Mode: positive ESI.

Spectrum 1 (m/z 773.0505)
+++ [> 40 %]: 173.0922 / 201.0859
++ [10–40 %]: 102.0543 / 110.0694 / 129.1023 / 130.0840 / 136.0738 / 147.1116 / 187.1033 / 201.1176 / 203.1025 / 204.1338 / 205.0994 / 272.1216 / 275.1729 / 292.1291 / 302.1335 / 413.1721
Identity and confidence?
By mass alone: 147.1116 C6H15N2O2+, 102.0543 C4H8NO2+. tR 4.7 min.

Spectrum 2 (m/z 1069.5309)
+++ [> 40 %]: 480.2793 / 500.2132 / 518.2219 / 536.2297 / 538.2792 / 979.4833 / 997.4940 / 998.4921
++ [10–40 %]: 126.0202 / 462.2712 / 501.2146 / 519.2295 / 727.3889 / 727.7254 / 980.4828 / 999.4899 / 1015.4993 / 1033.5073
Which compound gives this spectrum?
Precursor loses 2 H2O to 1033.5073, 3 H2O to 1015.4993. tR 5.1 min.

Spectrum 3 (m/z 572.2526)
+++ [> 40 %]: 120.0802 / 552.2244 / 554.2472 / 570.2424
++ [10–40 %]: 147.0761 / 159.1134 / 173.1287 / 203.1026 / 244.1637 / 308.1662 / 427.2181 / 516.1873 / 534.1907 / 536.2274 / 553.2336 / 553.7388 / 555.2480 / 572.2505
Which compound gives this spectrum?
Precursor loses C4H8 to 516.1873. tR 5.2 min.

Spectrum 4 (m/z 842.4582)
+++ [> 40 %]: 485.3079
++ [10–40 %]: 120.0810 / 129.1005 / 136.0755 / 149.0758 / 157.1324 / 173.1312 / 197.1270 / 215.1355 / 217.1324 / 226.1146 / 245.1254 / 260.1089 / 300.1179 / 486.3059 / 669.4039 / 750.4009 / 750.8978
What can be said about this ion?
Unknown. tR 5.5 min.

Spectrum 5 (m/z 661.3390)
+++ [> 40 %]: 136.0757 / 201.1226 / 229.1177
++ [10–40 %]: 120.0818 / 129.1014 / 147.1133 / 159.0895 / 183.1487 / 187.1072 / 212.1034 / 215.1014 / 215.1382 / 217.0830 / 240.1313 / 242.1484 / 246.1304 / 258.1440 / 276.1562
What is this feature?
Unassigned. tR 4.6 min.

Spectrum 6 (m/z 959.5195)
+++ [> 40 %]: 244.1645 / 959.5208 [C42H72N12NaO12+ (precursor)]
++ [10–40 %]: 136.0765 [C8H10NO+] / 187.1045 / 201.1234 / 223.1125 / 245.1697 / 413.2536 / 462.1616 / 480.1696 / 565.2543 / 593.2589 / 594.2520 / 707.2966 / 753.3210 / 887.5086 / 956.5281 / 957.4520
Best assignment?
Ion formula probably C42H72N12NaO12+. Another ion of the same compound would help confirm this. tR 4.7 min.

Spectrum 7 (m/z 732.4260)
+++ [> 40 %]: 415.2541
++ [10–40 %]: 120.0806 / 129.1005 / 171.1122 [C8H15N2O2+] / 173.1269 / 185.0923 [C8H13N2O3+] / 197.1086 [C13H13N2+] / 201.1220 / 228.1348 [C10H18N3O3+] / 245.1258 / 280.1653 [C14H22N3O3+] / 298.1740 / 318.1760 / 337.2510 / 416.2652 / 462.2658 / 562.3204 / 732.4334 [C36H58N7O9+ (precursor)]
Identity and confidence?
C36H58N7O9+; most likely C36H57N7O9 as [M+H]+. No structure assigned. A better scan would help confirm this. tR 5.0 min.

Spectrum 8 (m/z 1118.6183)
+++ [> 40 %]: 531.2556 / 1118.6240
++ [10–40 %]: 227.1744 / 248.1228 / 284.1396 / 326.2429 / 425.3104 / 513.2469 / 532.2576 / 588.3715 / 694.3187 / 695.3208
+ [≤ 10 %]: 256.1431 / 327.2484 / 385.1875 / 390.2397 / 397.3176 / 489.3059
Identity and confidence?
Ion formula probably C56H84N11O13+. tR 5.3 min.

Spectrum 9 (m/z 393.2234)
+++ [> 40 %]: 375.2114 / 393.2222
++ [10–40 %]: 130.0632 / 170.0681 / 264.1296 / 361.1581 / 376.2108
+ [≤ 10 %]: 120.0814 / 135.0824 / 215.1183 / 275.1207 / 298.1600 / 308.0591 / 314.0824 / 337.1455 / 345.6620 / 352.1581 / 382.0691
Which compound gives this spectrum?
Formula candidates: C17H33N2O8+ (score 0.25, explains 45%). Precursor loses H2O to 375.2114. tR 5.4 min.

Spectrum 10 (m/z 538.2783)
+++ [> 40 %]: 148.0035
++ [10–40 %]: 411.2501 / 484.2476 / 502.2575 / 518.2490 / 520.2631 / 536.2597
+ [≤ 10 %]: 120.0806 / 136.0764 [C8H10NO+] / 149.9986 [C5H5NNaOS+] / 205.0952 / 393.2381 / 412.2529 / 413.2659 / 503.2618 / 519.2573 / 521.2653 / 538.2761 [C26H45NNaO7S+ (precursor)]
What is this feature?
[M+Na]+ of C26H45NO7S; probably Taurocholic acid, CC(CCC(=O)NCCS(=O)(=O)O)C1CCC2C3C(O)CC4CC(O)CCC4(C)C3CC(O)C12C or a near isomer. Likely class: Steroids and steroid derivatives. tR 5.3 min.
Chance of each structure for C26H45NO7S [M+Na]+: taurohyocholic acid, CC(CCC(=O)NCCS(=O)(=O)O)C1CCC2C3C(O)C(O)C4CC(O)CCC4(C)C3CCC12C: 0.16; Taurocholic acid, CC(CCC(=O)NCCS(=O)(=O)O)C1CCC2C3C(O)CC4CC(O)CCC4(C)C3CC(O)C12C: 0.12; CC(CCC(=O)NCCS(=O)(=O)O)C1CCC2C3CC(O)C4CC(O)CCC4(C)C3CC(O)C12C: 0.04; CC(CCC(=O)NCCS(=O)(=O)O)C1CCC2C3C(O)CC4CC(O)CCC4(C)C3C(O)CC12C: 0.03; none of these: 0.65

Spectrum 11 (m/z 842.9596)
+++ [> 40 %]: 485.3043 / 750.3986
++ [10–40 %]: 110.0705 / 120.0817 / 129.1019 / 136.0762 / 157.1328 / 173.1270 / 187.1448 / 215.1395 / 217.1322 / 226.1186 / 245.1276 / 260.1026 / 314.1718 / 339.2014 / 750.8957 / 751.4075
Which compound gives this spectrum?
Unassigned. tR 5.4 min.

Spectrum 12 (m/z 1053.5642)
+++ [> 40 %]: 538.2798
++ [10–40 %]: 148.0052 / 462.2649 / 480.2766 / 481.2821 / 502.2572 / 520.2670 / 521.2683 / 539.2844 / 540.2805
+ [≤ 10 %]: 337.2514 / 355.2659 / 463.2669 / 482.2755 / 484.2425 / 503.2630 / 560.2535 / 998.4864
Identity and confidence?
The ion is C52H90N2NaO14S2+. Much of the strong signal is not assigned to this ion. tR 5.1 min.

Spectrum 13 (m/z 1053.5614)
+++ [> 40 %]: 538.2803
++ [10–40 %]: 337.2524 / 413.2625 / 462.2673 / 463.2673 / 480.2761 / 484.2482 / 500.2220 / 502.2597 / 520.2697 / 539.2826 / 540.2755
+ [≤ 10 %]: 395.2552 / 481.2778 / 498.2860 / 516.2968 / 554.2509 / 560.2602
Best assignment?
The ion is C52H90N2NaO14S2+. Much of the strong signal is not assigned to this ion. tR 5.8 min.

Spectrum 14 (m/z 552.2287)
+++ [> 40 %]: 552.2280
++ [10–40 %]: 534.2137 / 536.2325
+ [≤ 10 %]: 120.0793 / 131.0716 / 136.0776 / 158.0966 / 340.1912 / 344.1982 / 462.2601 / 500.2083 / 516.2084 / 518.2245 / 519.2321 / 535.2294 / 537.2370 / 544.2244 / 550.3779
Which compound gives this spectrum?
Precursor loses 2 H2O to 516.2084. By mass alone: 158.0966 C11H12N+. tR 5.3 min.

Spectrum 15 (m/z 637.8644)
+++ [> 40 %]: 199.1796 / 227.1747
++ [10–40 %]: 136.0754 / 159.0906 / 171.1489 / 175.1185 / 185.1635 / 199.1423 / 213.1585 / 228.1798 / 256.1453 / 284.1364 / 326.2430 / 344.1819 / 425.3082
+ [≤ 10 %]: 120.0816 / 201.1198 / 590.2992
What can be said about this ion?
Not annotated. tR 4.9 min.

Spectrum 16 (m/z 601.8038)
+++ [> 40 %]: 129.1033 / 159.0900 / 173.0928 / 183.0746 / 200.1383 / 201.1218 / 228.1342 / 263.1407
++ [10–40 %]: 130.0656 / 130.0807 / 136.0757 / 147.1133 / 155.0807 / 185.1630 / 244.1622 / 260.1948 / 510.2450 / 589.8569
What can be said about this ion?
By mass alone: 130.0656 C9H8N+. Possible markers: 130.0656 (indole methylene). tR 4.9 min.

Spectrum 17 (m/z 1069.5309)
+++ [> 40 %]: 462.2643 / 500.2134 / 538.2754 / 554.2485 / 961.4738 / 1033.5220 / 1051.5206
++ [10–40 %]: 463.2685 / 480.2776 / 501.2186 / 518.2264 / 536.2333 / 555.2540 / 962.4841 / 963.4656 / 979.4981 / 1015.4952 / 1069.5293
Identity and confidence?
Precursor loses H2O to 1051.5206, 3 H2O to 1015.4952. tR 5.7 min.

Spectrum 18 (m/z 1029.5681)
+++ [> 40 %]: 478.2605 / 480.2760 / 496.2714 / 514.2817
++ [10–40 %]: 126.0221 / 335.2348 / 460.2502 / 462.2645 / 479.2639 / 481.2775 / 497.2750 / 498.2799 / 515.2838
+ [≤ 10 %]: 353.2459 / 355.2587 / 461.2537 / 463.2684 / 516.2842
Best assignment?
Ion formula probably C52H87N2O14S2+. What was isolated is the M+2 isotope of that ion. tR 5.2 min.

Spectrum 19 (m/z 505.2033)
+++ [> 40 %]: 329.1717 [C18H26NaO4+] / 505.2020 [C24H34NaO10+ (precursor)]
++ [10–40 %]: 187.1078 [C11H16NaO+] / 188.1122 / 282.1135 / 330.1737 / 421.3140
+ [≤ 10 %]: 120.0802 / 181.0090 [C6H6NaO5+] / 181.1168 / 195.1093 / 203.1041 [C11H16NaO2+] / 235.1095 / 335.2372 / 353.1574 / 420.1397 / 485.5252 / 491.6885
Which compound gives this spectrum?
Ion formula probably C24H34NaO10+. A better scan would help confirm this. tR 5.9 min.

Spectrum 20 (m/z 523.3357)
+++ [> 40 %]: 133.0593 [C4H9N2O3+] / 148.0043 / 159.1151 / 319.2393 [C19H31N2O2+] / 337.2500 [C19H33N2O3+] / 338.2530
++ [10–40 %]: 120.0814 / 131.0858 [C10H11+] / 198.0727 / 209.1303 [C11H17N2O2+] / 210.1348 [C8H20NO5+] / 255.1730 [C18H23O+] / 314.1740 / 452.2774 [C28H38NO4+ loss of H9NO3] / 469.3080 [C28H41N2O4+ loss of 3 H2O] / 470.3103 [C25H44NO7+ loss of C3H3N] / 486.2629 / 487.2684
Identity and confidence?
[M+H]+ of C28H46N2O7; probably Asn-CA, CC(CCC(=O)NC(CC(N)=O)C(=O)O)C1CCC2C3C(O)CC4CC(O)CCC4(C)C3CC(O)C12C or a near isomer. Likely class: Steroids and steroid derivatives. tR 5.9 min.
Chance of each structure for C28H46N2O7 [M+H]+: Asn-CA, CC(CCC(=O)NC(CC(N)=O)C(=O)O)C1CCC2C3C(O)CC4CC(O)CCC4(C)C3CC(O)C12C: 0.20; none of these: 0.80

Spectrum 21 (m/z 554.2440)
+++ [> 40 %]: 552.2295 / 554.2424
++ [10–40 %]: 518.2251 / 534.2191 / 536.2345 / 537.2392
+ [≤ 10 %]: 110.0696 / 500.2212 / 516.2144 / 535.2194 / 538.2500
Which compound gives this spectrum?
Formula candidates: C27H37N3NaO8+ (score 0.15, explains 83%); C27H35F3N3O6+ (score 0.11, explains 86%). Precursor loses H2O to 536.2345, 2 H2O to 518.2251. tR 5.3 min.

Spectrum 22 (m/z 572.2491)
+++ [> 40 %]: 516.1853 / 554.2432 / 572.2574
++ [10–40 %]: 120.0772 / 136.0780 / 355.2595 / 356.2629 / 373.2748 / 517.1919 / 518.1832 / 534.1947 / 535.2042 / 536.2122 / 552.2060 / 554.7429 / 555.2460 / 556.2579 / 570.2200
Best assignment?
Precursor loses H2O to 554.2432, C4H8 to 516.1853. tR 5.8 min.

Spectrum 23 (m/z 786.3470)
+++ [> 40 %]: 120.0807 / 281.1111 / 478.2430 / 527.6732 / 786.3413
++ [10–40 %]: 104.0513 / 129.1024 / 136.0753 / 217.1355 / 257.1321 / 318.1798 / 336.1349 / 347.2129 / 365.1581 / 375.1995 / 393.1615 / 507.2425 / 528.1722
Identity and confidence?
No confident match or formula. tR 5.4 min.

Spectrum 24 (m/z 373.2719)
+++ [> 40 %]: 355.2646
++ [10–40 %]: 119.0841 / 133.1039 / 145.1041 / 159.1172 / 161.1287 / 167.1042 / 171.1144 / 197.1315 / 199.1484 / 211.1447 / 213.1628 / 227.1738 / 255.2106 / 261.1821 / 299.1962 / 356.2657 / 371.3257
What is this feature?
Precursor loses H2O to 355.2646. By mass alone: 159.1172 C12H15+. tR 6.0 min.

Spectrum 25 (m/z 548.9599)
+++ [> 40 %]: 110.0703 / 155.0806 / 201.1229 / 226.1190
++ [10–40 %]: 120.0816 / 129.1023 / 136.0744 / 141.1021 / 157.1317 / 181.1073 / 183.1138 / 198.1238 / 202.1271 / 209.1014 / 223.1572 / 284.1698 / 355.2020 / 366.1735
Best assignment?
No confident match or formula. tR 4.7 min.

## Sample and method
Species: Mus musculus
MS platform: maXis
Preparation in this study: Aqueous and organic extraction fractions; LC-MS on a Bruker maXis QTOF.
Extract: aqueous
Dataset: Mouse dataset
Keywords: Mouse
Accession: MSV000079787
